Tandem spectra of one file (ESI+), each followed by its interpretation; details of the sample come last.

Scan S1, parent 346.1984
60.045 17 C2H6NO+
70.066 10 C4H8N+
72.081 39 C4H10N+
74.060 5 C3H8NO+
84.045 4 C4H6NO+
84.081 4 C5H10N+
86.097 100 C5H12N+
105.066 15 C3H9N2O2+
116.071 5 C5H10NO2+
173.129 7 C8H17N2O2+ (C7H11NO4 lost)
181.062 5 C8H9N2O3+ (C7H19NO3 lost)
183.114 5 C9H15N2O2+ (C6H13NO4 lost)
185.166 46 C10H21N2O+ (C5H7NO5 lost)
186.169 5
187.145 4 C9H19N2O2+ (C6H9NO4 lost)
200.140 7 C9H18N3O2+ (C6H10O4 lost)
201.124 7 C9H17N2O3+ (C6H11NO3 lost)
213.161 15 C11H21N2O2+ (C4H7NO4 lost)
216.098 10 C8H14N3O4+ (C7H14O2 lost)
Best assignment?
Likely formula C15H27N3O6 ([M+H]+, ion C15H28N3O6+). Class: Polypeptides. RT 0.6 min.
Chance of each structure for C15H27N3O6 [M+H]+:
Val-Leu-Asp, CC(C)CC(NC(=O)C(N)C(C)C)C(=O)NC(CC(=O)O)C(=O)O (11%)
Val-Ile-Asp, CCC(C)C(NC(=O)C(N)C(C)C)C(=O)NC(CC(=O)O)C(=O)O (5%)
Leu-Val-Asp, CC(C)CC(N)C(=O)NC(C(=O)NC(CC(=O)O)C(=O)O)C(C)C (3%)
none of these (81%)

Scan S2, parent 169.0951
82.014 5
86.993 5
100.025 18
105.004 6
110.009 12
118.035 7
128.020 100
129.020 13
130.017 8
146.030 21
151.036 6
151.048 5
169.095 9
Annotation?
Probably not a sample metabolite as such: magnesium adduct ion, MgC7H15NO2+. RT 0.2 min.

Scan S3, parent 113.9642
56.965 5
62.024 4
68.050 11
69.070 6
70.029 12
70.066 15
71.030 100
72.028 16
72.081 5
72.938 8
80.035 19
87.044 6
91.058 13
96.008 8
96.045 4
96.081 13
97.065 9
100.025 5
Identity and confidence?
Formula: undetermined. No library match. RT 0.6 min.

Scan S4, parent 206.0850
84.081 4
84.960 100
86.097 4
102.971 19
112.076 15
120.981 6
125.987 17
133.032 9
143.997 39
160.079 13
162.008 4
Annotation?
Ion formula probably C8H16NO3S+. Much of the strong signal is not assigned to this ion. RT 0.4 min.

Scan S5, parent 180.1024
56.965 27
97.992 11
111.969 4
116.002 7
120.081 100 C8H10N+ (C2H4O2 lost)
121.065 5 C8H9O+ (C2H5NO lost)
121.085 10
Best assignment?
Tentatively Methyl l-phenylalaninate, COC(=O)C(N)Cc1ccccc1 (C10H13NO2, [M+H]+). RT 1.5 min.
Chance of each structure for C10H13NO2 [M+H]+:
Methyl l-phenylalaninate, COC(=O)C(N)Cc1ccccc1 (59%)
none of these (41%)

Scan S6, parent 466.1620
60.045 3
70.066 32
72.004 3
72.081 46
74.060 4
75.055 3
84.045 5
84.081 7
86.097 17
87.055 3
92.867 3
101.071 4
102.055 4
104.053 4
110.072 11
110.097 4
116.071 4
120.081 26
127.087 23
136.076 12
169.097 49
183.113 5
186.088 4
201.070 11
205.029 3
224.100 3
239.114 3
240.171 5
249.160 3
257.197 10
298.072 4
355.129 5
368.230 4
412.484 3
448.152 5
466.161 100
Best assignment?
Formula candidates: C24H24N3O7+ (score 0.85, explains 95%). If right, neutral C24H23N3O7, [M+H]+. Under C24H24N3O7+: peaks explained: 448.152 C24H22N3O6+, 355.129 C19H19N2O5+, 298.072 C16H12NO5+, 201.070 C16H9+, 186.088 C7H12N3O3+, 183.113 C9H15N2O2+, 169.097 C8H13N2O2+, 136.076 C8H10NO+, 127.087 C6H11N2O+, 120.081 C8H10N+, 116.071 C5H10NO2+, 110.097 C7H12N+, 110.072 C5H8N3+, 102.055 C4H8NO2+, 101.071 C4H9N2O+, 87.055 C3H7N2O+, 86.097 C5H12N+, 84.081 C5H10N+, 84.045 C4H6NO+, 75.055 C2H7N2O+, 74.060 C3H8NO+, 72.081 C4H10N+, 70.066 C4H8N+, 60.045 C2H6NO+. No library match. RT 1.5 min.

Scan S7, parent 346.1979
70.065 10 C4H8N+
72.081 100 C4H10N+
73.084 5
84.045 5 C4H6NO+
86.097 65 C5H12N+
102.055 15 C4H8NO2+
118.087 8 C5H12NO2+
169.134 6 C9H17N2O+ (C6H11NO5 lost)
183.113 20 C9H15N2O2+ (C6H13NO4 lost)
199.181 24 C11H23N2O+ (C4H5NO5 lost)
201.124 50 C9H17N2O3+ (C6H11NO3 lost)
227.176 7 C12H23N2O2+ (C3H5NO4 lost)
229.119 55 C10H17N2O4+ (C5H11NO2 lost)
230.122 6
304.129 17
Annotation?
Likely formula C15H27N3O6 ([M+H]+, ion C15H28N3O6+). RT 1.4 min.
Chance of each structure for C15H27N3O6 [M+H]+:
Val-Glu-Val, CC(C)C(N)C(=O)NC(CCC(=O)O)C(=O)NC(C(=O)O)C(C)C (28%)
Glu-Val-Val, CC(C)C(NC(=O)C(NC(=O)C(N)CCC(=O)O)C(C)C)C(=O)O (10%)
none of these (62%)

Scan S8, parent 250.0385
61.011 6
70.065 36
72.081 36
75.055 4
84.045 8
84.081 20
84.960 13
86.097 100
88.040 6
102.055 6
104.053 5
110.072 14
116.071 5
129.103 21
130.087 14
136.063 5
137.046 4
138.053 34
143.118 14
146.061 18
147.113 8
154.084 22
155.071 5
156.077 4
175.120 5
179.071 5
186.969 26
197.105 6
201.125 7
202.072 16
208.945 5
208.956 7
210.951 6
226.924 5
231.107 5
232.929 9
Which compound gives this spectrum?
Small ions: 155.071 C8H11O3+, 130.087 C6H12NO2+, 102.055 C4H8NO2+, 88.040 C3H6NO2+, 84.081 C5H10N+, 84.045 C4H6NO+, 72.081 C4H10N+, 70.065 C4H8N+. Commonly read as 84.081 (lysine or pipecolate immonium), 70.065 (proline immonium), though other structures fit. Formula candidates: C8H12NO6S+ (score 0.27, explains 53%). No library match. RT 0.9 min.

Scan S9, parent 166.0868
84.960 67
102.971 11
120.081 100 C8H10N+ phenylalanine immonium
121.085 9
Annotation?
Likely Phenylalanine, NC(Cc1ccccc1)C(=O)O (C9H11NO2, [M+H]+). RT 0.7 min.
Chance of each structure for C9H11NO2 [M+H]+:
Phenylalanine, NC(Cc1ccccc1)C(=O)O (83%)
none of these (17%)

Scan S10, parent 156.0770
56.965 55
70.066 4 C4H8N+ (C2H2N2O2 lost)
72.081 6 C4H10N+ (C2N2O2 lost)
83.061 7 C4H7N2+ (C2H3NO2 lost)
84.960 37
95.007 4
95.061 9 C5H7N2+ (CH3NO2 lost)
97.992 16
100.025 6
102.971 8
104.013 9
110.072 100 C5H8N3+ (CH2O2 lost)
111.056 56 C5H7N2O+ (CH3NO lost)
113.018 5
116.002 10
123.014 10
156.077 17 C6H10N3O2+ precursor
What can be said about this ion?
Tentatively histidine, NC(Cc1c[nH]cn1)C(=O)O (C6H9N3O2, [M+H]+). A better scan would help confirm this. RT 0.4 min.
Chance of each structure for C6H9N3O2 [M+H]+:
histidine, NC(Cc1c[nH]cn1)C(=O)O (59%)
2-amino-3-(2H-imidazol-2-yl)propanoic acid, NC(CC1N=CC=N1)C(=O)O (4%)
none of these (37%)

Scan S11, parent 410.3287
81.070 12 C6H9+
95.086 5 C7H11+
107.086 6 C8H11+
135.117 5 C10H15+
147.118 5 C11H15+
149.133 13 C11H17+
163.148 5 C12H19+
195.139 7 C12H19O2+
215.180 15 C16H23+ (C8H21NO4 lost)
229.196 5
321.258 7 C24H33+ (H11NO4 lost)
339.269 18 C24H35O+ (H9NO3 lost)
357.280 100 C24H37O2+ (2 H2O + NH3 lost)
358.283 32
Which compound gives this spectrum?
[M+NH4]+ of C24H40O4; probably Deoxycholic acid, CC(CCC(=O)O)C1CCC2C3CCC4CC(O)CCC4(C)C3CC(O)C12C or a near isomer. Class: Steroids and steroid derivatives. RT 0.2 min.
Chance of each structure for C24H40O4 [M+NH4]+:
Deoxycholic acid, CC(CCC(=O)O)C1CCC2C3CCC4CC(O)CCC4(C)C3CC(O)C12C (20%)
Hyodeoxycholic acid, CC(CCC(=O)O)C1CCC2C3CC(O)C4CC(O)CCC4(C)C3CCC12C (8%)
ChenoDeoxyCholic acid, CC(CCC(=O)O)C1CCC2C3C(O)CC4CC(O)CCC4(C)C3CCC12C (8%)
CC(CCC(=O)O)C1CCC2C3CCC4CC(O)CCC4(C)C3C(O)CC12C (4%)
11beta,12beta-Dihydroxy-5beta-cholan-24-oic Acid, CC(CCC(=O)O)C1CCC2C3CCC4CCCCC4(C)C3C(O)C(O)C12C (4%)
none of these (56%)

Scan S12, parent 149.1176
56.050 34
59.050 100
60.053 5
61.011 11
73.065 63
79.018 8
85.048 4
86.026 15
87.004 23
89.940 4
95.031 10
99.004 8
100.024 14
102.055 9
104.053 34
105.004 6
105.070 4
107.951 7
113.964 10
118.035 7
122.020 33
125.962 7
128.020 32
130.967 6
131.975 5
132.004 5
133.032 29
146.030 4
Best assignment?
Ion formula probably C7H17O3+. Much of the strong signal is not assigned to this ion. RT 1.4 min.

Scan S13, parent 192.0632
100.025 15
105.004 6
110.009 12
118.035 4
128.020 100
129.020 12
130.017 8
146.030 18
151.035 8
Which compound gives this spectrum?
The ion is C8H11NNaO3+. This ion alone may not settle the call. Much of the strong signal is not assigned to this ion. RT 0.3 min.

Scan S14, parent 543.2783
70.066 100 C4H8N+
84.081 10 C5H10N+
86.097 42 C5H12N+
115.087 5 C5H11N2O+
129.103 10 C6H13N2O+
167.082 9 C8H11N2O2+
171.114 5 C8H15N2O2+
184.108 5 C8H14N3O2+
187.072 17 C7H11N2O4+
201.124 5 C9H17N2O3+
204.099 17 C7H14N3O4+
212.104 37 C9H14N3O3+
215.139 13 C10H19N2O3+
243.135 5 C11H19N2O4+
284.125 22 C12H18N3O5+
285.128 5
301.151 90
302.154 14
What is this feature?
Likely formula C23H38N6O9 ([M+H]+, ion C23H39N6O9+). RT 0.9 min.

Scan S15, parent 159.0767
55.055 4 C4H7+ (C2H4N2O3 lost)
60.081 30 C3H10N+ (C3HNO3 lost)
70.066 100 C4H8N+ (C2H3NO3 lost)
71.069 4
72.081 94 C4H10N+ (C2HNO3 lost)
73.085 5
82.014 4
83.049 17 C5H7O+ (CH4N2O2 lost)
84.081 7 C5H10N+ (CHNO3 lost)
84.960 45
86.060 5 C4H8NO+ (C2H3NO2 lost)
86.993 4
100.025 14
101.060 86 C5H9O2+ (CH2N2O lost)
102.092 15
102.971 6
105.004 7
110.009 10
113.071 63 C5H9N2O+ (CH2O2 lost)
114.055 15 C5H8NO2+ (CH3NO lost)
115.087 7 C5H11N2O+ (CO2 lost)
118.035 5
118.087 21
119.019 8
128.020 65
129.020 5
133.035 6
146.030 12
159.077 14 C6H11N2O3+ precursor
Best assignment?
Likely formula C6H10N2O3 ([M+H]+, ion C6H11N2O3+). RT 0.3 min.

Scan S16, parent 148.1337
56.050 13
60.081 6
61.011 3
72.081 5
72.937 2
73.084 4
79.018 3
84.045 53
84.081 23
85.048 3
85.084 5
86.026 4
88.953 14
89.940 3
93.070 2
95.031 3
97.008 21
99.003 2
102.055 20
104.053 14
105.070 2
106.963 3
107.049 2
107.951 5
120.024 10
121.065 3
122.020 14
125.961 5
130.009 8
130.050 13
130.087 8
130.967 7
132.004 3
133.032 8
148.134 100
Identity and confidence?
Ion formula probably C7H18NO2+. The call may need more than this one scan. RT 1.2 min.

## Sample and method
Sample origin: Mus musculus
Instrument: Q-Exactive
Material: feces
Study: assorted dataset
